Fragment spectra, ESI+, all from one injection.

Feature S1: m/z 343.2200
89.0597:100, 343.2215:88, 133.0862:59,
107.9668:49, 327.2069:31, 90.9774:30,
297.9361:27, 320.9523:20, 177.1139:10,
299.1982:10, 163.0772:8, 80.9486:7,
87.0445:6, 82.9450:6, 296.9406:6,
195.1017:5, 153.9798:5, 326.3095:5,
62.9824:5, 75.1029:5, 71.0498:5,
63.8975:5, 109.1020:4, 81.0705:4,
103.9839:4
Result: Not annotated. RT 6.2 min.

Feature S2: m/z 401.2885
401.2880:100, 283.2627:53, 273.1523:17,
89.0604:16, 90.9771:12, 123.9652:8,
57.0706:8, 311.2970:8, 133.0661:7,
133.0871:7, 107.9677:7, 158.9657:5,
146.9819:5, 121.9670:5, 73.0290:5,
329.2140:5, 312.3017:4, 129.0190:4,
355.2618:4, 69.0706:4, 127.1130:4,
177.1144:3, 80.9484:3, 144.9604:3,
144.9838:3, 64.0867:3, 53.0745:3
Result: Ion C20H42NaO6+, likely [M+Na]+ of C20H42O6; structure open. Class: Organooxygen compounds. This ion alone may not settle the call. (p = 0.83). RT 6.2 min.
Assigned peaks: 401.2880 C20H42NaO6+ (precursor); 283.2627 C18H35O2+ loss of C2H7NaO4; 133.0871 C6H13O3+; 89.0604 C4H9O2+; 73.0290 C3H5O2+; 69.0706 C5H9+; 57.0706 C4H9+

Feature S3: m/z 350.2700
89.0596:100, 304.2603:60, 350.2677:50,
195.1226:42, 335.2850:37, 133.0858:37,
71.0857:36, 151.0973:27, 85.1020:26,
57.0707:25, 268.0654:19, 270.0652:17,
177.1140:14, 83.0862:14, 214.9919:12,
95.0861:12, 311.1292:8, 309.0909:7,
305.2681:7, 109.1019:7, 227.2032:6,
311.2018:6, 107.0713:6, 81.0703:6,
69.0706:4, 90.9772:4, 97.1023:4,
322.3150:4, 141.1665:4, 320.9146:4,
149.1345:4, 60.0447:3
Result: Best ion formula, uncertain: C21H36NO3+. A better scan would help confirm this. (p = 0.53). RT 6.2 min.
Candidates for C21H35NO3 [M+H]+, with the chance of each: 2-amino-3-(4-dodecoxyphenyl)propanoic acid, CCCCCCCCCCCCOc1ccc(CC(N)C(=O)O)cc1 (0.16); something else (0.84)
Assigned peaks: 350.2677 C21H36NO3+ (precursor); 109.1019 C8H13+; 107.0713 C4H11O3+; 95.0861 C7H11+; 85.1020 C6H13+; 83.0862 C6H11+; 81.0703 C6H9+; 71.0857 C5H11+; 69.0706 C5H9+; 57.0707 C4H9+

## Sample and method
MS platform: Q Exactive
Preparation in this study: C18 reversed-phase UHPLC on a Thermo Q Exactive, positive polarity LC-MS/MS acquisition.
Method: C18 RP-UHPLC, positive mode, Q Exactive
Run type: standard
Project: ONR HumanStudy
Repository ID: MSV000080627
